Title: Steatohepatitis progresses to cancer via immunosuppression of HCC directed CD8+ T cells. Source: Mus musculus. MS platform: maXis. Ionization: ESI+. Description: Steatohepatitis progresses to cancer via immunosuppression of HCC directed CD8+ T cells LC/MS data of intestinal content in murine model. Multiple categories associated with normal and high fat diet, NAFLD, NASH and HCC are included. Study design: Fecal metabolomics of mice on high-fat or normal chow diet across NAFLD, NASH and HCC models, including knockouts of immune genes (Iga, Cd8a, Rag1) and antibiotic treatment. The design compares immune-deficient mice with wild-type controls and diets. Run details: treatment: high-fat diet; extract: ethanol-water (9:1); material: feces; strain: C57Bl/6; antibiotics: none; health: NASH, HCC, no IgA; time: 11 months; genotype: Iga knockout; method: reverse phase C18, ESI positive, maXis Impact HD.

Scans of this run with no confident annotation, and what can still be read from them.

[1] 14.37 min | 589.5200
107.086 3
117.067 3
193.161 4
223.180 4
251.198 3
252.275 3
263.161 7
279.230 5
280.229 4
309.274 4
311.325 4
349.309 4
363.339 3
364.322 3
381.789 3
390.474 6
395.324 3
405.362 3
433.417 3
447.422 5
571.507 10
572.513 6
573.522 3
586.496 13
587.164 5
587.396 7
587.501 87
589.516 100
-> Best ion formula, uncertain: C38H69O4+.

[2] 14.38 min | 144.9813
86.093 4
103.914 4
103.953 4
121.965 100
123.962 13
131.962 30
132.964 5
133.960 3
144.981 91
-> Reads as inorganic or metal-containing ion. Estimated probability 0.80.

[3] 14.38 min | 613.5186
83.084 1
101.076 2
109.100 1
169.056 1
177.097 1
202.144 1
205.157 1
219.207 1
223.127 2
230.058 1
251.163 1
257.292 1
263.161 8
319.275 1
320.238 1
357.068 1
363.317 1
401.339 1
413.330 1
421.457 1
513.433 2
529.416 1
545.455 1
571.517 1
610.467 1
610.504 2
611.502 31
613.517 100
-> Best ion formula, uncertain: C40H69O4+.

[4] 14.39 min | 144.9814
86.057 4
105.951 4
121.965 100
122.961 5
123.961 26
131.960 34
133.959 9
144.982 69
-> Reads as inorganic or metal-containing ion. Estimated probability 0.80.

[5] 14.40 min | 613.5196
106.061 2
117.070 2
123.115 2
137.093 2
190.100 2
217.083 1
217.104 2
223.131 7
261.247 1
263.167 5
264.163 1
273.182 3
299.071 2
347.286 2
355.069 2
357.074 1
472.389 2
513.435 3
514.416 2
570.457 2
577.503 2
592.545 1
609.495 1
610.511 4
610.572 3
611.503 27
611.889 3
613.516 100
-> Best ion formula, uncertain: C40H69O4+.

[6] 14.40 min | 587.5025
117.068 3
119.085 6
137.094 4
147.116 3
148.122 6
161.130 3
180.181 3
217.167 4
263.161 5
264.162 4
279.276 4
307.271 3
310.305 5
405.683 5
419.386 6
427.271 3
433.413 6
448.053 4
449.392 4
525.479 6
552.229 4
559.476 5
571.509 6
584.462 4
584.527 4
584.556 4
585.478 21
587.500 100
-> Best ion formula, uncertain: C38H67O4+. A better scan would help confirm this.

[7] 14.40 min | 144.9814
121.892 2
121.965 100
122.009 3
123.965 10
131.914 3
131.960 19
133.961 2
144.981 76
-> Reads as inorganic or metal-containing ion. Estimated probability 0.80.

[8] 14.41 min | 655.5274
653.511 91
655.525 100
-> Best ion formula, uncertain: C40H72NaO5+. A better scan would help confirm this.

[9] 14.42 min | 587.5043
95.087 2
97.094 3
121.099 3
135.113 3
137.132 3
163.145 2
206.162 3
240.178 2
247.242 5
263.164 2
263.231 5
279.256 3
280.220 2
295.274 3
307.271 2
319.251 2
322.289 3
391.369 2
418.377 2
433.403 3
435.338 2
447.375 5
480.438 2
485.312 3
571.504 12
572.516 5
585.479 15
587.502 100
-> Best ion formula, uncertain: C38H67O4+.

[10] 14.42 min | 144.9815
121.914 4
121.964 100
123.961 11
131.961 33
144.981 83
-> Reads as inorganic or metal-containing ion. Estimated probability 0.80.

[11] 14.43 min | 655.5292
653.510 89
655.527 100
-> Best ion formula, uncertain: C40H72NaO5+. A better scan would help confirm this.

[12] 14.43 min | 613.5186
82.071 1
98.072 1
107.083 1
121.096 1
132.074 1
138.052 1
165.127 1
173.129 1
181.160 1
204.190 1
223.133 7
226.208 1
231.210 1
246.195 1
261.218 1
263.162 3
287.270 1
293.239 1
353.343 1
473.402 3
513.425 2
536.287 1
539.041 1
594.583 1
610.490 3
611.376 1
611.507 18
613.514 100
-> Best ion formula, uncertain: C40H69O4+. A better scan would help confirm this.

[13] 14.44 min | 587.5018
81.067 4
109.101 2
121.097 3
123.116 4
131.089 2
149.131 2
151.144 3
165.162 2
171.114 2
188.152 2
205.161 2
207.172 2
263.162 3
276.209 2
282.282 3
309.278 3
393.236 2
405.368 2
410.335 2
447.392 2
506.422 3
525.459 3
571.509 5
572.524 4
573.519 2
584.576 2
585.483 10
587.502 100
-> Best ion formula, uncertain: C38H67O4+. A better scan would help confirm this.

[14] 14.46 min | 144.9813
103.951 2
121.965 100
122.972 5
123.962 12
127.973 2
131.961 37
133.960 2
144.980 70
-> Reads as inorganic or metal-containing ion. Estimated probability 0.80.

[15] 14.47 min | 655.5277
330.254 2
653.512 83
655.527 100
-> Best ion formula, uncertain: C40H72NaO5+.

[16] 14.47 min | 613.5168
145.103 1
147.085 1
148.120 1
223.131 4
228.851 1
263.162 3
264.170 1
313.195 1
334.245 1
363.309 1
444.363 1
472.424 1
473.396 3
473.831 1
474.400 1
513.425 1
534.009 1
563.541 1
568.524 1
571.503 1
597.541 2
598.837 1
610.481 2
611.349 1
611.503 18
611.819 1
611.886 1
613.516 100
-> Best ion formula, uncertain: C40H69O4+. A better scan would help confirm this.

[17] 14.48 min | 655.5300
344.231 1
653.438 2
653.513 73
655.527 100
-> Best ion formula, uncertain: C40H72NaO5+.

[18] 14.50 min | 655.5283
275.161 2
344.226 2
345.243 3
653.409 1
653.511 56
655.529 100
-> Best ion formula, uncertain: C40H72NaO5+.

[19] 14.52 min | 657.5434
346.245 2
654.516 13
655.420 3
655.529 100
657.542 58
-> Best ion formula, uncertain: C40H74NaO5+. A better scan would help confirm this.
